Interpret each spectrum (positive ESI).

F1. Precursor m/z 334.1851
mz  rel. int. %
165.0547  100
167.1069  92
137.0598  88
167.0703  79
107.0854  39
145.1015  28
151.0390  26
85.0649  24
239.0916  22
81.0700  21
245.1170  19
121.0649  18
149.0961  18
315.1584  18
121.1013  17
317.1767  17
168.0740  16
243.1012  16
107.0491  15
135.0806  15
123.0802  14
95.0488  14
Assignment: Ion formula probably C15H28NO7+. tR 143 s.

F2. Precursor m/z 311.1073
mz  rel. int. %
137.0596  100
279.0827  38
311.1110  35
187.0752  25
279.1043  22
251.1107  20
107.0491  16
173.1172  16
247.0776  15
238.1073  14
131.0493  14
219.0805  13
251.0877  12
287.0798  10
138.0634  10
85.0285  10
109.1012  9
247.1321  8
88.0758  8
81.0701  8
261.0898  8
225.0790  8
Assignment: Likely calcium adduct ion: CaC16H19N2O2+. tR 144 s.

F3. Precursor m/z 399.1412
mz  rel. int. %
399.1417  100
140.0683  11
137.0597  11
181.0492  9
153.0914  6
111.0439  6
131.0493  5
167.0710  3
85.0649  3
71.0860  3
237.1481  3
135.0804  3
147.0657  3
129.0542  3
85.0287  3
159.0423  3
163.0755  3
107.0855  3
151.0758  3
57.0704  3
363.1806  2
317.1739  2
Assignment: Ion formula probably C20H24NaO7+. tR 144 s.

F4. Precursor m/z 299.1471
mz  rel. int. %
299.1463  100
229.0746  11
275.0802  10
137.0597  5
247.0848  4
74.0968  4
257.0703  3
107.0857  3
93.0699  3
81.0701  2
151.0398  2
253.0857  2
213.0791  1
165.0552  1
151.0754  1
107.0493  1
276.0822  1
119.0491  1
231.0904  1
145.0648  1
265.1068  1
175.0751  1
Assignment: By mass alone: 107.0857 C8H11+, 93.0699 C7H9+, 74.0968 C4H12N+. No formula scored well. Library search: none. tR 145 s.

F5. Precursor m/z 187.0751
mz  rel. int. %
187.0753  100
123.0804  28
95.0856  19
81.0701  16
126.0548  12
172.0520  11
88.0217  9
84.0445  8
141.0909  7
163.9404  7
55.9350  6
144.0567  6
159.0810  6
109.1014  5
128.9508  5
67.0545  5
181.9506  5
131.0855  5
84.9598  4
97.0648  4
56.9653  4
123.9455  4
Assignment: Precursor loses CO to 159.0810. Ion formula probably C12H11O2+. tR 145 s.

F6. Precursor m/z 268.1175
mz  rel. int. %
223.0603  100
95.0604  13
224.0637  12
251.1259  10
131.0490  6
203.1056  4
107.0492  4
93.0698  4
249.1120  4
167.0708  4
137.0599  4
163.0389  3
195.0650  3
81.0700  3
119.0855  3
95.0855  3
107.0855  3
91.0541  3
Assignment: Precursor loses C2H7N to 223.0603. By mass alone: 95.0604 C5H7N2+. Tentative formulas, best first: C13H18NO5+ (76% of fragment height). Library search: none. tR 146 s.

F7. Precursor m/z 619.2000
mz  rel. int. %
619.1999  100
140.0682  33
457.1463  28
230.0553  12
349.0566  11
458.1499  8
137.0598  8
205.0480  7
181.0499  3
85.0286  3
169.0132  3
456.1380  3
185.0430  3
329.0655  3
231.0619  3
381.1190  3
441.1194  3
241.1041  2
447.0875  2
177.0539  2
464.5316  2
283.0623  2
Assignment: Precursor loses C6H10O5 to 457.1463. Ion formula probably C28H36NaO14+. tR 147 s.

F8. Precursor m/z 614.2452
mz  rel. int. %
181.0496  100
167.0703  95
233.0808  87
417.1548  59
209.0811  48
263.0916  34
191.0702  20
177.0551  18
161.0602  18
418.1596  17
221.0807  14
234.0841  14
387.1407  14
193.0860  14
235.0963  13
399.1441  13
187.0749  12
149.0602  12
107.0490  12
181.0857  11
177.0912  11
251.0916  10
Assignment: [M+NH4]+ of C28H36O14; a weak lead is COc1cc(C(=O)C2COC(c3cc(OC)c(OC4OC(CO)C(O)C(O)C4O)c(OC)c3)C2CO)cc(OC)c1O or something close to it. Class: Lignan glycosides. tR 147 s.

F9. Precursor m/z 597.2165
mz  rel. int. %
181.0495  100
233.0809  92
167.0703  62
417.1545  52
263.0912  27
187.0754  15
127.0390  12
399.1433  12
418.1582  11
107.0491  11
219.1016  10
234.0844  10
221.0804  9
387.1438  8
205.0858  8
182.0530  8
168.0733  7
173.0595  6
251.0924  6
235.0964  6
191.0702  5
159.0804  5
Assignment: Precursor loses C6H12O6 to 417.1545. [M+H]+ of C28H36O14; a weak lead is COc1cc(C(=O)C2COC(c3cc(OC)c(OC4OC(CO)C(O)C(O)C4O)c(OC)c3)C2CO)cc(OC)c1O or something close to it. Class: Lignan glycosides. tR 148 s.

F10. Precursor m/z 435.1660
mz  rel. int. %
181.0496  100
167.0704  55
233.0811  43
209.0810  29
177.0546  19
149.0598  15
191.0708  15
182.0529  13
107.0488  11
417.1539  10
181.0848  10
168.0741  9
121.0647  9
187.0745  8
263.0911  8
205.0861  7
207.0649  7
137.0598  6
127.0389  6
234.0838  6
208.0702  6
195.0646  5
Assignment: C22H27O9+; most likely C22H26O9 as [M+H]+. No structure assigned. This scan alone may not settle the call. tR 148 s.
Possible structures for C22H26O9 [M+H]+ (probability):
- Ciwujiatone, COc1cc(C(=O)C2COC(c3cc(OC)c(O)c(OC)c3)C2CO)cc(OC)c1O: 0.32
- none of these: 0.68

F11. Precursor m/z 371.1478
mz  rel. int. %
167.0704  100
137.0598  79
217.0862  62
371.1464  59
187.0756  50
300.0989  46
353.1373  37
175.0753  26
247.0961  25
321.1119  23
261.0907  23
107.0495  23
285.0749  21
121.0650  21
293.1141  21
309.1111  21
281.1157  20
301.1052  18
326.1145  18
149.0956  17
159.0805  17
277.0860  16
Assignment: Precursor loses H2O to 353.1373. By mass alone: 121.0650 C8H9O+, 107.0495 C7H7O+. No formula scored well. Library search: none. tR 149 s.

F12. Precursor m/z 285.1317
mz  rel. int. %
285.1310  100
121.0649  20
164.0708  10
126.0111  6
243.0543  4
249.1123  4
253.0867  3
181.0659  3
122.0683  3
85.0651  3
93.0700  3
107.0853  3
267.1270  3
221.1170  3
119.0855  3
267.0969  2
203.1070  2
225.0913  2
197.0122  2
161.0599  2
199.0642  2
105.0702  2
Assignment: Precursor loses CH2O2 + H2O to 221.1170. By mass alone: 121.0649 C8H9O+, 93.0700 C7H9+, 85.0651 C5H9O+. No formula scored well. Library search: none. tR 149 s.

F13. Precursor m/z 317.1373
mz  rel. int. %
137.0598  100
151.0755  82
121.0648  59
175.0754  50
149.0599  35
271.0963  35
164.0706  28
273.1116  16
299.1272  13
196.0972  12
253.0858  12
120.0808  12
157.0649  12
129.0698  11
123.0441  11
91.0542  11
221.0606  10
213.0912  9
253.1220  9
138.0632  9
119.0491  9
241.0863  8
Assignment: Precursor loses H2O to 299.1272, C2H6O to 271.0963. By mass alone: 129.0698 C10H9+, 123.0441 C7H7O2+, 120.0808 C8H10N+. Tentative formulas, best first: C12H22N4O4P+ (100% of fragment height). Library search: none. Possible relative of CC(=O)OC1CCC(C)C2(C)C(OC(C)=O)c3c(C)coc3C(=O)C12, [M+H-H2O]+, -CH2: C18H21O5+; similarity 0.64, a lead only. tR 149 s.

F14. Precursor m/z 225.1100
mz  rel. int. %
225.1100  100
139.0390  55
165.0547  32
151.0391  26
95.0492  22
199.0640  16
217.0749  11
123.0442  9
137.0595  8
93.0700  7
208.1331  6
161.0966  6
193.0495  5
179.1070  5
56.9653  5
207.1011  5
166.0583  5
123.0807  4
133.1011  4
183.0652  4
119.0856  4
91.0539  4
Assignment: Ion formula probably C10H18NaO4+. The call may need more than this one scan. tR 150 s.

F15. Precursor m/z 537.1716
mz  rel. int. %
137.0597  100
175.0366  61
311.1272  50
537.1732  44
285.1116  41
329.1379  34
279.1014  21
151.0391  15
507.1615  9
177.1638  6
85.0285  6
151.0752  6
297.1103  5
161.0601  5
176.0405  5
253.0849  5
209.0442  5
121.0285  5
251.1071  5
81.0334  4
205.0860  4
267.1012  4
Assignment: C27H30NaO10+; most likely C27H30O10 as [M+Na]+. No structure assigned. This scan alone may not settle the call. tR 152 s.
Possible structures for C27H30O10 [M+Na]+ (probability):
- COc1cc(C(CO)C(=O)c2ccc(OC(CO)C(O)c3ccc(O)c(OC)c3)c(OC)c2)ccc1O: 0.34
- none of these: 0.66

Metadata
Sample origin: Mus musculus
Mass spectrometer: Q Exactive
Study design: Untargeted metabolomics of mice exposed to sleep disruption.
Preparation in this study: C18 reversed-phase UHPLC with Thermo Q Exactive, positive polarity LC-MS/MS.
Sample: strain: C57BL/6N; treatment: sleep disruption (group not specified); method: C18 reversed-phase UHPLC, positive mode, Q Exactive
Title: ONR MouseStudy
